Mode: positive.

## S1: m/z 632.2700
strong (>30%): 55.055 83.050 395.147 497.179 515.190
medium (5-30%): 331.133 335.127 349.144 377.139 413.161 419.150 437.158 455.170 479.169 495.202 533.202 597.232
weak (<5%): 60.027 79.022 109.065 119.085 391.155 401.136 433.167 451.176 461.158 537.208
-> Ion C32H42NO12+, likely [M+NH4]+ of C32H38O12; structure open. RT 2.7 min.

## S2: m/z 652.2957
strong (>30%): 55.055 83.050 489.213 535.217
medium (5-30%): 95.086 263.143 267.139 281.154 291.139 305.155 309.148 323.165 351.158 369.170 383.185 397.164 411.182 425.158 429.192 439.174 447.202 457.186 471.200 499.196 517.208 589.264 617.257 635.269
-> Tentative composition C32H46NO13+. Confidence 0.76. RT 2.7 min.
Assigned peaks: 55.055 C4H7+; 83.050 C5H7O+; 95.086 C7H11+; 263.143 C19H19O+; 267.139 C18H19O2+; 281.154 C19H21O2+; 291.139 C20H19O2+; 305.155 C21H21O2+; 323.165 C21H23O3+; 369.170 C22H25O5+; 397.164 C23H25O6+; 411.182 C24H27O6+; 429.192 C24H29O7+; 447.202 C24H31O8+; 457.186 C25H29O8+; 489.213 C26H33O9+; 517.208 C27H33O10+; 535.217 C27H35O11+; 589.264 C31H41O11+ (CH5NO2 lost); 635.269 C32H43O13+ (NH3 lost)

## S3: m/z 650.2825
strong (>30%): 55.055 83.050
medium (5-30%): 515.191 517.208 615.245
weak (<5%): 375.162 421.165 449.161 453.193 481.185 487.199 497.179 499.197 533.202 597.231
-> Ion C32H44NO13+, likely [M+NH4]+ of C32H40O13; structure open. This scan alone may not settle the call. Confidence 0.81. RT 2.7 min.
Assigned peaks: 55.055 C4H7+; 83.050 C5H7O+; 499.197 C27H31O9+; 515.191 C27H31O10+; 517.208 C27H33O10+; 615.245 C32H39O12+ (H2O + NH3 lost)

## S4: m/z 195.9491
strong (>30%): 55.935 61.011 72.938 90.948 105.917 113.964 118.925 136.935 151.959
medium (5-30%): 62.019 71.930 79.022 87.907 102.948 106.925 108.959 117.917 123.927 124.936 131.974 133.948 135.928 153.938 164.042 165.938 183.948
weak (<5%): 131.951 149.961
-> Likely inorganic or metal-containing ion. Confidence 0.80. RT 2.7 min.

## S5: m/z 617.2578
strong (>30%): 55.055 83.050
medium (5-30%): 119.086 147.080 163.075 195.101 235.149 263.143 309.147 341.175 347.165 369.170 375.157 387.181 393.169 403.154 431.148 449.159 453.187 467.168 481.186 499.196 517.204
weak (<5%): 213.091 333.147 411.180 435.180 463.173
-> Ion C32H41O12+, likely [M+H]+ of C32H40O12; structure open. Confidence 0.88. RT 2.7 min.
Assigned peaks: 55.055 C4H7+; 83.050 C5H7O+; 119.086 C9H11+; 147.080 C10H11O+; 163.075 C10H11O2+; 213.091 C14H13O2+; 235.149 C18H19+; 263.143 C19H19O+; 341.175 C21H25O4+; 347.165 C23H23O3+; 369.170 C22H25O5+; 387.181 C22H27O6+; 411.180 C24H27O6+; 481.186 C27H29O8+; 499.196 C27H31O9+

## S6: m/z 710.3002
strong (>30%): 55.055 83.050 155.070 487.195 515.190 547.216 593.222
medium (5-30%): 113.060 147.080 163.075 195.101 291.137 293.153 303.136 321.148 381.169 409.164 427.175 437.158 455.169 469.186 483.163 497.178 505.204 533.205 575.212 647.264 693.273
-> Tentative composition C34H48NO15+. Another ion of the same compound would help confirm this. RT 2.8 min.

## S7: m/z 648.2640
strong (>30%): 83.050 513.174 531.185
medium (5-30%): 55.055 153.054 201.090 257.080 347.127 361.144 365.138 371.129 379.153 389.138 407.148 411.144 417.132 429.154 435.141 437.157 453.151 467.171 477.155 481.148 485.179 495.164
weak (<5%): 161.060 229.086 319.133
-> Ion C32H42NO13+, likely [M+NH4]+ of C32H38O13; structure open. RT 2.8 min.

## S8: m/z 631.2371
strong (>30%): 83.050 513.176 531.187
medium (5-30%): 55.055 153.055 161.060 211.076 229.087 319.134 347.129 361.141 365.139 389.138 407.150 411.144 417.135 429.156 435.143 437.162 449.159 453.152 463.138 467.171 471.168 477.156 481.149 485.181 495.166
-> Precursor loses C6H10O4 to 485.181. Low-mass fragments fit 83.050 C5H7O+. No formula scored well. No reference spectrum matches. RT 2.8 min.

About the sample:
Source: Astrotrichilia valiandra
Instrument: Q Exactive
Method: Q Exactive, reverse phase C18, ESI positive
Extract: ethyl acetate (100%)
Material: leaves
Data set: sdiv ecometabolomics toydataset
